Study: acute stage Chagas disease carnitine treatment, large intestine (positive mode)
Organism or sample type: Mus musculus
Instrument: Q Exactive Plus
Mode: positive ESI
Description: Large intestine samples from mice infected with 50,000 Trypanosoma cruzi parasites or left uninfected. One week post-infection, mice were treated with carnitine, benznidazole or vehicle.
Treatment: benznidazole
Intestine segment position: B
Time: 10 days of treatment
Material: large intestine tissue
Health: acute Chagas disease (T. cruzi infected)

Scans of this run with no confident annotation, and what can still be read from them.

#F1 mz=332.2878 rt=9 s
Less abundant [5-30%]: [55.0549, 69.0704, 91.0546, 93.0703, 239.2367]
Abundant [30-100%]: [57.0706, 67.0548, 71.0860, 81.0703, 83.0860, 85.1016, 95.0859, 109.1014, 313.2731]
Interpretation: Ion formula probably C19H39O4+. The selected precursor is its M+1 isotope peak. Estimated probability 0.85.

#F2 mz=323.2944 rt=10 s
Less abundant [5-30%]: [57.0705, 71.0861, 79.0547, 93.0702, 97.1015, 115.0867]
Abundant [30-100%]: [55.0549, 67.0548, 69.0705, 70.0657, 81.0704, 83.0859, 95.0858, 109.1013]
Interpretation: Small ions: 115.0867 C5H11N2O+, 109.1013 C8H13+, 97.1015 C7H13+, 95.0858 C7H11+, 93.0702 C7H9+, 83.0859 C6H11+, 81.0704 C6H9+, 79.0547 C6H7+, 71.0861 C5H11+, 70.0657 C4H8N+, 69.0705 C5H9+, 67.0548 C5H7+, 57.0705 C4H9+, 55.0549 C4H7+. Commonly read as 70.0657 (proline immonium), though other structures fit.

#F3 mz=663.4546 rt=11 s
Less abundant [5-30%]: [251.0463 [C12H12O4P+], 328.0811, 384.1443, 440.2050, 496.2685, 552.3303, 608.3927]
Abundant [30-100%]: [57.0705 [C4H9+], 327.0768, 383.1403 [C22H24O4P+], 439.2030 [C26H32O4P+], 495.2658 [C30H40O4P+], 551.3287 [C34H48O4P+], 607.3884]
Interpretation: The ion is C42H64O4P+. Class: Organic phosphoric acids and derivatives. This scan alone may not settle the call. Estimated probability 0.92.

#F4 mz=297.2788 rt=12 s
Abundant [30-100%]: [55.0549 [C4H7+], 57.0705 [C4H9+], 67.0548 [C5H7+], 69.0704 [C5H9+], 71.0860 [C5H11+], 81.0703 [C6H9+], 83.0859 [C6H11+], 93.0702 [C7H9+], 95.0858 [C7H11+], 97.1015 [C7H13+], 121.1012 [C9H13+], 135.1167 [C10H15+], 247.2413 [C18H31+], 265.2519 [C18H33O+]]
Interpretation: Tentatively the lipid FA 18:1 methyl ester (C19H36O2, [M+H]+). Estimated probability 0.64.

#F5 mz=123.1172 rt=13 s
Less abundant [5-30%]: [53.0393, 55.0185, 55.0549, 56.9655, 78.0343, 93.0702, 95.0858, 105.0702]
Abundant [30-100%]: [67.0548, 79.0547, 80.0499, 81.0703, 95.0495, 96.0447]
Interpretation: Precursor loses C2H4 to 95.0858, C3H6 to 81.0703, C4H8 to 67.0548, C5H8 to 55.0549. Small ions: 95.0858 C7H11+, 93.0702 C7H9+, 81.0703 C6H9+, 79.0547 C6H7+, 67.0548 C5H7+, 55.0549 C4H7+, 53.0393 C4H5+.

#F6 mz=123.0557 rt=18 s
Low abundance [0-5%]: [78.0343 [C5H4N+], 81.0532, 82.0143, 95.0607 [C5H7N2+], 100.0247, 103.0949, 106.0291 [C6H4NO+], 109.0500, 121.1055]
Less abundant [5-30%]: [80.0499 [C5H6N+], 96.0447 [C5H6NO+]]
Abundant [30-100%]: [123.0553 [C6H7N2O+ precursor]]
Interpretation: [M+H]+ of C6H6N2O, probably Nicotinamide, NC(=O)c1cccnc1. Class: Pyridines and derivatives. Estimated probability 0.87.
Ranked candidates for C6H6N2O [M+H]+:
- 0.87 Nicotinamide, NC(=O)c1cccnc1
- 0.13 something else

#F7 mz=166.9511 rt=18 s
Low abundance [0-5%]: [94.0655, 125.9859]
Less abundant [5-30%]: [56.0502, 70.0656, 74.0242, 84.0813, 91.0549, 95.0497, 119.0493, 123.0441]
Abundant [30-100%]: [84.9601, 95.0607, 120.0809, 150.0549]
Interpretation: Unassigned.

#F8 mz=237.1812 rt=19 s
Low abundance [0-5%]: [60.0815 [C3H10N+], 104.1072 [C5H14NO+], 121.1055]
Less abundant [5-30%]: [70.0657 [C4H8N+], 72.0813 [C4H10N+], 84.0448 [C4H6NO+], 102.0916 [C5H12NO+], 126.0550 [C6H8NO2+], 129.1022 [C6H13N2O+], 134.0713, 180.0766, 195.0028]
Abundant [30-100%]: [84.0812 [C5H10N+], 120.1020 [C5H14NO2+]]
Interpretation: Ion formula probably C10H25N2O4+. This spectrum alone may not be enough to confirm it. Estimated probability 0.79.

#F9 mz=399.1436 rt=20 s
Less abundant [5-30%]: [56.0502 [C3H6N+], 185.9596, 201.9336, 212.8517, 273.0049 [C6H5N6O5S+], 291.0161]
Abundant [30-100%]: [70.0657 [C4H8N+], 84.0812 [C5H10N+], 97.0287 [C5H5O2+], 102.0552 [C4H8NO2+ from *CCC(N)C(=O)O], 132.0767 [C4H10N3O2+], 136.0617, 148.0037, 250.0929 [C10H12N5O3+ from *CC1OC(n2cnc3c(N)ncnc32)C(O)C1O]]
Interpretation: [M]+ of C15H23N6O5S, probably S-adenosyl-L-methionine, C[S+](CCC(N)C(=O)O)CC1OC(n2cnc3c(N)ncnc32)C(O)C1O. Class: 5'-deoxyribonucleosides. Estimated probability 0.80.
Ranked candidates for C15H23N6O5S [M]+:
- 0.80 S-adenosyl-L-methionine, C[S+](CCC(N)C(=O)O)CC1OC(n2cnc3c(N)ncnc32)C(O)C1O
- 0.20 something else

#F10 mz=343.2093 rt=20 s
Less abundant [5-30%]: [86.0967 [C5H12N+], 104.1072 [C5H14NO+], 116.0707 [C5H10NO2+], 122.0713 [C6H8N3+], 129.1022 [C6H13N2O+], 175.1188 [C6H15N4O2+], 181.9792, 194.9195, 210.8933, 222.0288]
Abundant [30-100%]: [70.0657 [C4H8N+], 84.0812 [C5H10N+], 196.8779, 343.2073 [C14H27N6O4+ precursor]]
Interpretation: [M+H]+ of C14H26N6O4; a weak lead is alanylprolylarginine, CC(N)C(=O)N1CCCC1C(=O)NC(CCCN=C(N)N)C(=O)O or something close to it. This scan alone may not settle the call. Estimated probability 0.51.
Ranked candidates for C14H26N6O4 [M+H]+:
- 0.51 alanylprolylarginine, CC(N)C(=O)N1CCCC1C(=O)NC(CCCN=C(N)N)C(=O)O
- 0.49 something else

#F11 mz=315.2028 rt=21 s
Less abundant [5-30%]: [72.0813, 86.0968, 130.0862, 141.1022, 147.1126, 175.1187, 180.9038, 244.1649, 315.2002]
Abundant [30-100%]: [70.0657, 84.0812, 129.1022, 169.9855, 184.0732]
Interpretation: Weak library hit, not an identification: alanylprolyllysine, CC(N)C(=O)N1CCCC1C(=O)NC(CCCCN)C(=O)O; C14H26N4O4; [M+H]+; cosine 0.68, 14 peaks. Tentative formulas, best first: C14H27N4O4+, score 0.21. Small ions: 147.1126 C6H15N2O2+, 86.0968 C5H12N+, 84.0812 C5H10N+, 72.0813 C4H10N+, 70.0657 C4H8N+. Commonly read as 84.0812 (lysine or pipecolate immonium), 70.0657 (proline immonium), though other structures fit.

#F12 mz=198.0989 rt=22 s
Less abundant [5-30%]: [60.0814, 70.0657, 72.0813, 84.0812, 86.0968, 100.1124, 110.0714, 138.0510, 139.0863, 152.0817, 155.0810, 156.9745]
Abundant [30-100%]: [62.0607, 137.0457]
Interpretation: Small ions: 152.0817 C7H10N3O+, 110.0714 C5H8N3+, 86.0968 C5H12N+, 72.0813 C4H10N+, 70.0657 C4H8N+, 62.0607 C2H8NO+, 60.0814 C3H10N+. Commonly read as 70.0657 (proline immonium), though other structures fit.

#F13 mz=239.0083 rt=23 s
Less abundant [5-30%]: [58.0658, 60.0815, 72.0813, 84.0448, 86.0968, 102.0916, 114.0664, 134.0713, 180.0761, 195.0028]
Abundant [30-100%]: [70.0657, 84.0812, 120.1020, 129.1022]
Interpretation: Small ions: 84.0448 C4H6NO+, 58.0658 C3H8N+. Commonly read as 84.0448 (glutamate or glutamine fragment), though other structures fit.

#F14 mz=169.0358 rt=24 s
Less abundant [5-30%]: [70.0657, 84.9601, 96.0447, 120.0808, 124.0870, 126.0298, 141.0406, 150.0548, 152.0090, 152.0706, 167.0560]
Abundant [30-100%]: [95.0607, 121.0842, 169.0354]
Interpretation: The ion is C5H5N4O3+. Much of the strong signal is not assigned to this ion.

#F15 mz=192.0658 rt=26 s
Less abundant [5-30%]: [70.0657, 72.0813, 84.0448 [C4H6NO+], 84.0812, 94.0654 [C6H8N+], 99.0080 [C4H3O3+], 100.0218, 104.0497 [C7H6N+], 132.0443 [C8H6NO+], 146.0271, 150.0548 [C8H8NO2+], 192.0648 [C10H10NO3+ precursor]]
Abundant [30-100%]: [146.0599 [C9H8NO+], 174.0548 [C10H8NO2+]]
Interpretation: [M+H]+ of C10H9NO3; best candidate, uncertain: 4-anilino-4-oxobut-2-enoic acid, O=C(O)C=CC(=O)Nc1ccccc1. Estimated probability 0.69.
Ranked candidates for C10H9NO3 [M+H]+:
- 0.69 4-anilino-4-oxobut-2-enoic acid, O=C(O)C=CC(=O)Nc1ccccc1
- 0.31 something else

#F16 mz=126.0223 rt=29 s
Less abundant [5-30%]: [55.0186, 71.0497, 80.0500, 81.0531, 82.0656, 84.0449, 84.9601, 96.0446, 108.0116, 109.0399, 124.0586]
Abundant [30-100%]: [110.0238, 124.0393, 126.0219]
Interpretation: Ion formula probably C2H8NO3S+. Much of the strong signal is not assigned to this ion.

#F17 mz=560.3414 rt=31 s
Less abundant [5-30%]: [74.0606 [C3H8NO+], 83.0608 [C4H7N2+], 86.0968 [C5H12N+], 101.0713 [C4H9N2O+], 130.0863 [C6H12NO2+], 147.1128 [C6H15N2O2+], 196.1444 [C10H18N3O+], 197.1293 [C10H17N2O2+], 543.3130 [C24H43N6O8+]]
Abundant [30-100%]: [70.0657 [C4H8N+], 84.0448 [C4H6NO+], 84.0812 [C5H10N+], 129.1022 [C6H13N2O+], 560.3410 [C24H46N7O8+ precursor]]
Interpretation: C24H46N7O8+; most likely C24H45N7O8 as [M+H]+. No structure assigned. Estimated probability 0.78.

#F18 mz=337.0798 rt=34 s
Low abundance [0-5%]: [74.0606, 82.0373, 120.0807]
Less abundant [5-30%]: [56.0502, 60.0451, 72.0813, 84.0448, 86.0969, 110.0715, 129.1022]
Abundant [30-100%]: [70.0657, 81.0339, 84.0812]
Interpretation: Small ions: 110.0715 C5H8N3+, 86.0969 C5H12N+, 84.0812 C5H10N+, 84.0448 C4H6NO+, 81.0339 C5H5O+, 72.0813 C4H10N+, 70.0657 C4H8N+, 60.0451 C2H6NO+, 56.0502 C3H6N+. Commonly read as 84.0812 (lysine or pipecolate immonium), 70.0657 (proline immonium), though other structures fit.

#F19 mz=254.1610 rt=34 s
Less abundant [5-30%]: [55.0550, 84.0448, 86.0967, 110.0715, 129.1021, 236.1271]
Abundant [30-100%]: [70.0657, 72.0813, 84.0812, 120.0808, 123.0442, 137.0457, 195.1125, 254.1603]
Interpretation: Small ions: 120.0808 C8H10N+, 86.0967 C5H12N+, 72.0813 C4H10N+. Commonly read as 120.0808 (phenylalanine immonium), 86.0967 (leucine or isoleucine immonium), though other structures fit.

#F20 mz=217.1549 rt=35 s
Less abundant [5-30%]: [70.0657 [C4H8N+], 114.0552 [C5H8NO2+], 130.0862 [C6H12NO2+], 136.9312, 154.9416, 158.0811 [C7H12NO3+]]
Abundant [30-100%]: [60.0451 [C2H6NO+], 60.0814 [C3H10N+], 72.0813 [C4H10N+], 84.0812 [C5H10N+], 85.0288 [C4H5O2+], 86.0968 [C5H12N+], 98.0604 [C5H8NO+], 217.1544 [C10H21N2O3+ precursor]]
Interpretation: Ion formula probably C10H21N2O3+. Estimated probability 0.89.

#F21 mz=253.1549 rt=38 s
Less abundant [5-30%]: [55.0549 [C4H7+], 86.0968 [C5H12N+], 120.0809 [C8H10N+], 123.0442 [C7H7O2+], 129.1023 [C6H13N2O+], 162.0773, 236.1275 [C13H18NO3+]]
Abundant [30-100%]: [70.0657 [C4H8N+], 72.0813 [C4H10N+], 84.0812 [C5H10N+], 136.0618, 137.0457, 195.1126 [C10H15N2O2+], 253.1540 [C13H21N2O3+ precursor]]
Interpretation: Ion formula probably C13H21N2O3+. Estimated probability 0.86.
Ranked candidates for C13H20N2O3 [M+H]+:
- 0.48 NCCCCNC(Cc1ccc(O)cc1)C(=O)O
- 0.06 N-(4-aminobutyl)-3-(3,4-dihydroxyphenyl)propanimidic acid, NCCCCNC(=O)CCc1ccc(O)c(O)c1
- 0.05 NCCCCNC(=O)C(O)Cc1ccc(O)cc1 (in silico)
- 0.41 something else

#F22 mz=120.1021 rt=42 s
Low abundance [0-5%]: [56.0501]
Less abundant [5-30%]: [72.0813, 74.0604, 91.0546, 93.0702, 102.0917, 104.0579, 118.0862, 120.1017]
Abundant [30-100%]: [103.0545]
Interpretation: The ion is C5H14NO2+. This scan alone may not settle the call.

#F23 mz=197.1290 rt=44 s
Less abundant [5-30%]: [55.0549 [C4H7+], 67.0548 [C5H7+], 70.0657 [C4H8N+], 81.0703 [C6H9+], 84.0448 [C4H6NO+], 86.0968 [C5H12N+], 95.0858 [C7H11+], 195.1495]
Abundant [30-100%]: [84.0812 [C5H10N+], 97.0763 [C5H9N2+], 136.9310, 154.9415, 172.9524, 197.1284 [C10H17N2O2+ precursor]]
Interpretation: Ion formula probably C10H17N2O2+. This scan alone may not settle the call. Estimated probability 0.73.

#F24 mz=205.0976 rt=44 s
Less abundant [5-30%]: [60.0814, 84.0812 [C5H10N+], 86.0968, 100.0219, 112.1123, 117.0700 [C9H9+], 129.1387, 144.0806 [C10H10N+], 146.0271, 189.0740]
Abundant [30-100%]: [85.0288 [C4H5O2+], 118.0653 [C8H8N+ from *c1c[nH]c2ccccc12], 146.0599 [C9H8NO+], 188.0704 [C11H10NO2+]]
Interpretation: [M+H]+ of C11H12N2O2, probably Tryptophan, NC(Cc1c[nH]c2ccccc12)C(=O)O. Class: Indoles and derivatives. Estimated probability 0.81.
Ranked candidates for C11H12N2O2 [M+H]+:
- 0.81 Tryptophan, NC(Cc1c[nH]c2ccccc12)C(=O)O
- 0.19 something else

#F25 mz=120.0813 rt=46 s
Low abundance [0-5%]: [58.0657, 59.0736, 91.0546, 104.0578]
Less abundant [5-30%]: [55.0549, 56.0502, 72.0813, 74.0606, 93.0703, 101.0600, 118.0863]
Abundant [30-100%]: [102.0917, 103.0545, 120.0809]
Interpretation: The ion is C8H10N+.

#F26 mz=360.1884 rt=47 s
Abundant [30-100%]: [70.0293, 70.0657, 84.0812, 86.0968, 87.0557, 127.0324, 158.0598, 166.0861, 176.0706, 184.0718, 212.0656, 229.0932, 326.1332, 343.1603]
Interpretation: Tentative formulas, best first: C14H26N5O6+, score 0.49. Small ions: 87.0557 C3H7N2O+, 86.0968 C5H12N+, 84.0812 C5H10N+, 70.0657 C4H8N+, 70.0293 C3H4NO+. Commonly read as 84.0812 (lysine or pipecolate immonium), 70.0657 (proline immonium), though other structures fit.

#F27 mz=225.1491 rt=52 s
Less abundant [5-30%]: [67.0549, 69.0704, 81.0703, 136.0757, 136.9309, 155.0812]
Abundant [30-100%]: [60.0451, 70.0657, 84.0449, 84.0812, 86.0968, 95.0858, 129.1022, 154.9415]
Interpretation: Small ions: 95.0858 C7H11+, 86.0968 C5H12N+, 81.0703 C6H9+, 69.0704 C5H9+, 67.0549 C5H7+, 60.0451 C2H6NO+. Commonly read as 86.0968 (leucine or isoleucine immonium), though other structures fit.

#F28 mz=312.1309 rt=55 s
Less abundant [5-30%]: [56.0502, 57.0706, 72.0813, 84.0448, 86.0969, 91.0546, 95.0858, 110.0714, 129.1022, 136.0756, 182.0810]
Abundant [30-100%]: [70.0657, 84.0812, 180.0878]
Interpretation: Tentative formulas, best first: C12H18N5O5+, score 0.63. Top candidate: [M+H]+ of C12H17N5O5. Assuming C12H18N5O5+: peaks explained: 182.0810 C9H12NO3+, 136.0756 C8H10NO+, 129.1022 C6H13N2O+, 110.0714 C5H8N3+, 95.0858 C7H11+, 91.0546 C7H7+, 86.0969 C5H12N+, 84.0812 C5H10N+, 84.0448 C4H6NO+, 72.0813 C4H10N+, 70.0657 C4H8N+, 57.0706 C4H9+, 56.0502 C3H6N+. Precursor loses C5H8O4 to 180.0878.

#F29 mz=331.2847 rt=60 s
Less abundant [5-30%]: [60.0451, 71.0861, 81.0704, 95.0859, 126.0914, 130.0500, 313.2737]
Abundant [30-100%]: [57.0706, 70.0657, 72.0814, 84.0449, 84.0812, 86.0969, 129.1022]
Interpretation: Precursor loses H2O to 313.2737. Small ions: 130.0500 C5H8NO3+, 95.0859 C7H11+, 86.0969 C5H12N+, 84.0812 C5H10N+, 84.0449 C4H6NO+, 81.0704 C6H9+, 72.0814 C4H10N+, 71.0861 C5H11+, 70.0657 C4H8N+, 60.0451 C2H6NO+, 57.0706 C4H9+. Commonly read as 86.0969 (leucine or isoleucine immonium), 84.0812 (lysine or pipecolate immonium), 84.0449 (glutamate or glutamine fragment), though other structures fit.
